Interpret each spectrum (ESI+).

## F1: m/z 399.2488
81.0704 <17> [C6H9+]  83.0861 <17> [C6H11+]  85.1018 <15> [C6H13+]  89.0602 <79> [C4H9O2+]  93.0713 <11>  95.0860 <17> [C7H11+]  97.0663 <6>  97.1016 <19> [C7H13+]  99.0808 <6> [C6H11O+]  101.0975 <8>  107.0858 <12> [C8H11+]  109.1015 <32> [C8H13+]  111.0808 <6> [C7H11O+]  119.0857 <9> [C9H11+]  121.1014 <10>  123.0078 <22>  125.0961 <24>  133.0859 <21>  135.1167 <7> [C10H15+]  141.0181 <76> [C6H5O4+]  147.1169 <6> [C11H15+]  151.0964 <53> [C6H15O4+]  159.0287 <49>  169.0130 <54>  187.0236 <100>  189.1118 <12> [C9H17O4+]  199.0728 <25> [C6H16O5P+]  215.0183 <26>  227.1309 <8>  243.0900 <6>  271.0811 <7>  296.2944 <29>  297.2978 <7>  299.1630 <11> [C12H28O6P+ (loss of C6H12O)]  319.2841 <13> [C18H39O4+ (loss of HPO3)]  399.2469 <13> [C18H40O7P+ (precursor)]
ID: Ion formula C18H40O7P+; adduct and structure open. A better scan would help confirm this. Observed at 322 s.

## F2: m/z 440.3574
83.0861 <4> [C6H11+]  85.1017 <22> [C6H13+]  89.0602 <100> [C4H9O2+]  90.0635 <4>  95.0859 <5> [C7H11+]  133.0859 <52>  177.1120 <16> [C8H17O4+]  229.2159 <8> [C14H29O2+]  283.1748 <15> [C12H27O7+ (loss of C10H23N)]  423.3311 <19> [C22H47O7+ (loss of NH3)]  424.3347 <7>
ID: Tentatively CCCCCCCCCCOCCOCCOCCOCCOCCOCCO or a related isomer (C22H46O7, [M+NH4]+). Class: Organooxygen compounds. Observed at 315 s.
Chance of each structure for C22H46O7 [M+NH4]+: CCCCCCCCCCOCCOCCOCCOCCOCCOCCO: 0.45 | CC(C)CCCCCCCOCCOCCOCCOCCOCCOCCO: 0.06 | not listed: 0.49

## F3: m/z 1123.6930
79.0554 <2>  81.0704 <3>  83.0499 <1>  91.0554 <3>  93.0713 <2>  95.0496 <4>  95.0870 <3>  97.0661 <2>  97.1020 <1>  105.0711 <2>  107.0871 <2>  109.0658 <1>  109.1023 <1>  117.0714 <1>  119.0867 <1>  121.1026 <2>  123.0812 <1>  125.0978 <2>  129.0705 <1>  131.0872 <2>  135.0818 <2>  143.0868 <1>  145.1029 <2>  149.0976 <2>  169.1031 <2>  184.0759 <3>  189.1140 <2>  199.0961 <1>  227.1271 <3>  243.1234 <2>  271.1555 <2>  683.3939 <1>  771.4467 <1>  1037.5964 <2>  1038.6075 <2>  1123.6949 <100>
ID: Fragments with one fitting formula: 129.0705 C10H9+, 97.1020 C7H13+, 95.0496 C6H7O+, 81.0704 C6H9+. Observed at 321 s.

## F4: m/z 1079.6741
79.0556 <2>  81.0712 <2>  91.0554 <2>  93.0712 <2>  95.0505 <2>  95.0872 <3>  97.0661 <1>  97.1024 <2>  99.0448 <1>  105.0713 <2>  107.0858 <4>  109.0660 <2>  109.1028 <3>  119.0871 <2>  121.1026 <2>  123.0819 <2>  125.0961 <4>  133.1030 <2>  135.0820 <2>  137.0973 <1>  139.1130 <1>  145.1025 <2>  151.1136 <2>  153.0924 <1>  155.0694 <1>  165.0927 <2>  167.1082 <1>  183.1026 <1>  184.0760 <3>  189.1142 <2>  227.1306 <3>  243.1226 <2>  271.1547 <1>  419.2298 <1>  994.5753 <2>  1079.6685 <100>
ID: Fragments with one fitting formula: 107.0858 C8H11+, 99.0448 C5H7O2+. Observed at 322 s.

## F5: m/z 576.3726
79.0547 <5> [C6H7+]  81.0704 <12> [C6H9+]  83.0860 <13> [C6H11+]  89.0601 <14> [C4H9O2+]  93.0703 <9> [C7H9+]  95.0859 <9> [C7H11+]  97.1015 <38> [C7H13+]  105.0700 <5> [C8H9+]  107.0858 <18> [C8H11+]  109.1014 <15> [C8H13+]  119.0855 <6> [C9H11+]  121.0648 <5> [C8H9O+]  121.1012 <5>  125.0961 <65>  126.0995 <5>  127.1117 <17> [C8H15O+]  133.0859 <8>  133.1010 <5>  135.0804 <10>  143.1064 <6> [C8H15O2+]  153.0909 <11>  161.1322 <5> [C12H17+]  171.1015 <16> [C9H15O3+]  189.1119 <69> [C9H17O4+]  190.1152 <7>  227.1274 <100> [C12H19O4+]  228.1308 <18>  245.1377 <11> [C12H21O5+]  371.2422 <61> [C20H35O6+]  372.2454 <16>  397.2216 <41>  398.2248 <11>  415.2323 <32> [C21H35O8+ (loss of C8H19NO2)]  416.2354 <9>  541.3359 <33> [C29H49O9+ (loss of H2O + NH3)]  542.3395 <12>
ID: Ion formula probably C29H54NO10+. Observed at 324 s.

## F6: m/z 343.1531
105.0338 <73> [C7H5O+]  106.0370 <7>  163.0751 <100> [C10H11O2+ (loss of C10H12O3)]  164.0785 <13>
ID: [M+H]+ of C20H22O5; probably Di(propylene glycol) dibenzoate, CC(COCC(C)OC(=O)c1ccccc1)OC(=O)c1ccccc1 or a near isomer. Class: Benzene and substituted derivatives. Observed at 317 s.
Chance of each structure for C20H22O5 [M+H]+: Di(propylene glycol) dibenzoate, CC(COCC(C)OC(=O)c1ccccc1)OC(=O)c1ccccc1: 0.31 | 2-(2-benzoyloxypropoxy)propyl benzoate, CC(COC(=O)c1ccccc1)OCC(C)OC(=O)c1ccccc1: 0.11 | 3-(3-benzoyloxypropoxy)propyl benzoate, O=C(OCCCOCCCOC(=O)c1ccccc1)c1ccccc1: 0.10 | 2-(1-benzoyloxypropan-2-yloxy)propyl benzoate, CC(COC(=O)c1ccccc1)OC(C)COC(=O)c1ccccc1: 0.09 | not listed: 0.39

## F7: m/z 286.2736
76.0763 <100> [C3H10NO+]  95.0859 <5> [C7H11+ (loss of C10H25NO2)]  268.2630 <21> [C17H34NO+ (loss of H2O)]  286.2735 <25> [C17H36NO2+ (precursor)]
ID: Tentatively N-(2-hydroxypropyl)tetradecanamide, CCCCCCCCCCCCCC(=O)NCC(C)O or a related isomer (C17H35NO2, [M+H]+). Class: Fatty Acyls. Observed at 324 s.
Chance of each structure for C17H35NO2 [M+H]+: N-(2-hydroxypropyl)tetradecanamide, CCCCCCCCCCCCCC(=O)NCC(C)O: 0.63 | not listed: 0.37

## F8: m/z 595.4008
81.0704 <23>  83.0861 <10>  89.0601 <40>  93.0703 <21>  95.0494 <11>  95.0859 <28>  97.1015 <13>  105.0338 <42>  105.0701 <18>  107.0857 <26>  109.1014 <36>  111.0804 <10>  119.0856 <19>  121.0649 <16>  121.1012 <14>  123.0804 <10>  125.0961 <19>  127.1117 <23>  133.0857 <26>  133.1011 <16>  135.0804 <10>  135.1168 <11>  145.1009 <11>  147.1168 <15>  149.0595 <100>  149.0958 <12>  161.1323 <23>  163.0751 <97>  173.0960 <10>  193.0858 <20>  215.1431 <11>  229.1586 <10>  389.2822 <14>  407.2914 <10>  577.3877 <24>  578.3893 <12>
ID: Fragments with one fitting formula: 161.1323 C12H17+, 147.1168 C11H15+, 145.1009 C11H13+, 135.1168 C10H15+, 127.1117 C8H15O+, 121.0649 C8H9O+, 119.0856 C9H11+, 111.0804 C7H11O+, 109.1014 C8H13+, 107.0857 C8H11+, 105.0701 C8H9+, 97.1015 C7H13+, 95.0859 C7H11+, 95.0494 C6H7O+, 93.0703 C7H9+, 89.0601 C4H9O2+, 83.0861 C6H11+, 81.0704 C6H9+. Commonly read as 89.0601 (polyethylene glycol unit), though other structures fit. Observed at 324 s.

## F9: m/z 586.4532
81.0704 <5> [C6H9+]  83.0860 <5> [C6H11+]  85.1017 <20> [C6H13+]  87.0445 <8> [C4H7O2+]  89.0602 <100> [C4H9O2+]  90.0635 <4>  93.0703 <8> [C7H9+]  95.0859 <5> [C7H11+]  97.1015 <11> [C7H13+]  107.0858 <5> [C8H11+]  109.1014 <9> [C8H13+]  117.0911 <7> [C6H13O2+]  125.0961 <12>  133.0859 <56>  177.1119 <19> [C8H17O4+]  189.1119 <12> [C9H17O4+]  227.1274 <17> [C12H19O4+]  243.2316 <6> [C15H31O2+]  287.2576 <5> [C17H35O3+]  397.2202 <4>  399.2374 <7>  415.2416 <4>  447.3463 <4>  569.4223 <6>
ID: Tentatively CCCCCCCCCCCOCCOCCOCCOCCOCCOCCOCCOCCOCCO or a related isomer (C29H60O10, [M+NH4]+). Class: Organooxygen compounds. Observed at 323 s.
Chance of each structure for C29H60O10 [M+NH4]+: CCCCCCCCCCCOCCOCCOCCOCCOCCOCCOCCOCCOCCO: 0.67 | not listed: 0.33

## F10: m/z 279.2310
79.0547 <9> [C6H7+]  81.0704 <92> [C6H9+ (loss of C12H22O2)]  82.0737 <7>  83.0860 <13> [C6H11+ (loss of C12H20O2)]  93.0703 <20> [C7H9+ (loss of C11H22O2)]  95.0859 <100> [C7H11+ (loss of C11H20O2)]  96.0892 <8>  97.1015 <10> [C7H13+ (loss of C11H18O2)]  99.0808 <6> [C6H11O+ (loss of C12H20O)]  105.0701 <7> [C8H9+ (loss of C10H22O2)]  107.0857 <18> [C8H11+ (loss of C10H20O2)]  109.0650 <13> [C7H9O+ (loss of C11H22O)]  109.1014 <43> [C8H13+ (loss of C10H18O2)]  119.0857 <9> [C9H11+ (loss of C9H20O2)]  121.1013 <16>  123.0805 <6>  123.1169 <27> [C9H15+ (loss of C9H16O2)]  125.0962 <7>  131.0856 <8> [C10H11+ (loss of C8H20O2)]  133.1012 <10>  135.0803 <6>  135.1168 <15> [C10H15+ (loss of C8H16O2)]  137.1324 <17> [C10H17+ (loss of C8H14O2)]  145.1009 <6> [C11H13+ (loss of C7H18O2)]  147.1166 <10> [C11H15+ (loss of C7H16O2)]  149.0232 <8>  149.0960 <9>  149.1325 <11> [C11H17+ (loss of C7H14O2)]  151.1116 <8> [C10H15O+ (loss of C8H16O)]  151.1479 <6> [C11H19+ (loss of C7H12O2)]  159.1166 <7>  161.1323 <6> [C12H17+ (loss of C6H14O2)]  173.1323 <11>  243.2106 <6> [C18H27+ (loss of 2 H2O)]  261.2206 <7> [C18H29O+ (loss of H2O)]  279.2312 <30> [C18H31O2+ (precursor)]
ID: Likely the lipid FA 18:3 (C18H30O2, [M+H]+). Observed at 318 s.

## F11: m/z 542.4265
85.1017 <20> [C6H13+]  87.0445 <6> [C4H7O2+]  89.0602 <100> [C4H9O2+]  90.0634 <5>  95.0859 <4> [C7H11+]  97.1015 <6> [C7H13+]  109.1014 <4> [C8H13+]  117.0911 <6> [C6H13O2+]  125.0961 <6>  133.0859 <55>  177.1120 <19> [C8H17O4+]  243.2314 <7> [C15H31O2+]  287.2571 <5>  371.2271 <6> [C16H35O9+ (loss of C11H25N)]  525.3999 <8> [C27H57O9+ (loss of NH3)]
ID: Tentatively CCCCCCCCCCCOCCOCCOCCOCCOCCOCCOCCOCCO or a related isomer (C27H56O9, [M+NH4]+). Class: Organooxygen compounds. Observed at 323 s.
Chance of each structure for C27H56O9 [M+NH4]+: CCCCCCCCCCCOCCOCCOCCOCCOCCOCCOCCOCCO: 0.52 | not listed: 0.48

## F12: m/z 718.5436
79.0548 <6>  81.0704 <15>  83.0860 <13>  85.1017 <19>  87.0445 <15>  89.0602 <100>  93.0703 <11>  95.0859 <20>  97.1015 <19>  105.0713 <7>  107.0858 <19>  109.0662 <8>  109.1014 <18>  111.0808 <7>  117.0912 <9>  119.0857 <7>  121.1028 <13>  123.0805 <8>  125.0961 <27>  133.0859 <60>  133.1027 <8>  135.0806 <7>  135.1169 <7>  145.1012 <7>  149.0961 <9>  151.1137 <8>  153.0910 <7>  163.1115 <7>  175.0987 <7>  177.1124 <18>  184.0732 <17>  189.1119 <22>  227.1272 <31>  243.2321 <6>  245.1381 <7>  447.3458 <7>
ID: Fragments with one fitting formula: 145.1012 C11H13+, 135.1169 C10H15+, 119.0857 C9H11+, 117.0912 C6H13O2+, 111.0808 C7H11O+, 109.1014 C8H13+, 107.0858 C8H11+, 97.1015 C7H13+, 95.0859 C7H11+, 93.0703 C7H9+, 89.0602 C4H9O2+, 87.0445 C4H7O2+, 85.1017 C6H13+, 83.0860 C6H11+, 81.0704 C6H9+, 79.0548 C6H7+. Commonly read as 89.0602 (polyethylene glycol unit), though other structures fit. Candidate ion formulas, none certain: C39H76NO10+, score 0.24. Observed at 322 s.

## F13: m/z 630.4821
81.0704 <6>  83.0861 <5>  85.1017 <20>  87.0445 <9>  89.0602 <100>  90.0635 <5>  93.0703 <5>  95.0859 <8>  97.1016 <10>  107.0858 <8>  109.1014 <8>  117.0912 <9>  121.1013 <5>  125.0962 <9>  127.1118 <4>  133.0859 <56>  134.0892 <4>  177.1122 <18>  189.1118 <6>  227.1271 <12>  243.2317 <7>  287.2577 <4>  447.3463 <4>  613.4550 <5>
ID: Fragments with one fitting formula: 117.0912 C6H13O2+, 109.1014 C8H13+, 107.0858 C8H11+, 97.1016 C7H13+, 95.0859 C7H11+, 93.0703 C7H9+, 89.0602 C4H9O2+, 87.0445 C4H7O2+, 85.1017 C6H13+, 81.0704 C6H9+. Commonly read as 89.0602 (polyethylene glycol unit), though other structures fit. Observed at 322 s.

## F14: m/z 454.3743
85.1017 <20> [C6H13+]  89.0601 <100> [C4H9O2+]  90.0634 <5>  93.0703 <5> [C7H9+]  95.0859 <4> [C7H11+]  97.1015 <6> [C7H13+]  133.0859 <53>  134.0892 <4>  177.1119 <16> [C8H17O4+]  243.2315 <7> [C15H31O2+]  283.1746 <16> [C12H27O7+ (loss of C11H25N)]  437.3469 <18> [C23H49O7+ (loss of NH3)]  438.3503 <6>
ID: Tentatively CCCCCCCCCCCOCCOCCOCCOCCOCCOCCO or a related isomer (C23H48O7, [M+NH4]+). Class: Organooxygen compounds. Observed at 324 s.
Chance of each structure for C23H48O7 [M+NH4]+: CCCCCCCCCCCOCCOCCOCCOCCOCCOCCO: 0.65 | not listed: 0.35

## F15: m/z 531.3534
79.0548 <12> [C6H7+]  81.0704 <16> [C6H9+]  83.0860 <21> [C6H11+]  89.0602 <8> [C4H9O2+]  93.0703 <8> [C7H9+]  95.0859 <12> [C7H11+]  97.1015 <69> [C7H13+]  98.1049 <6>  107.0858 <24> [C8H11+]  109.1014 <20> [C8H13+]  121.1013 <6>  125.0962 <100>  126.0995 <10>  127.1117 <41> [C8H15O+]  135.0803 <9>  143.1066 <15> [C8H15O2+]  153.0908 <16>  171.1014 <20> [C9H15O3+]  189.1119 <88> [C9H17O4+]  190.1153 <11>  201.1482 <30> [C11H21O3+]  227.1274 <69> [C12H19O4+]  228.1308 <8>  245.1380 <31> [C12H21O5+]  343.2475 <37> [C19H35O5+ (loss of C9H16O4)]  344.2506 <9>  369.2265 <33> [C20H33O6+ (loss of C8H18O3)]  370.2302 <9>  371.2424 <44> [C20H35O6+ (loss of C8H16O3)]  372.2454 <12>  387.2373 <33> [C20H35O7+ (loss of C8H16O2)]  388.2406 <9>  447.3474 <7>  497.3517 <7>  513.3414 <27> [C28H49O8+ (loss of H2O)]  514.3452 <12>
ID: Ion formula probably C28H51O9+. Observed at 322 s.

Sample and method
Source given for the study: drinking fountain
Instrument: Q Exactive
Preparation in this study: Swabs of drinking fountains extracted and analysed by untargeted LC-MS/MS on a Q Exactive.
Setting: public drinking fountain
Material: drinking fountain swab
Study: Wide MS Course Human Habitat Group 5
MassIVE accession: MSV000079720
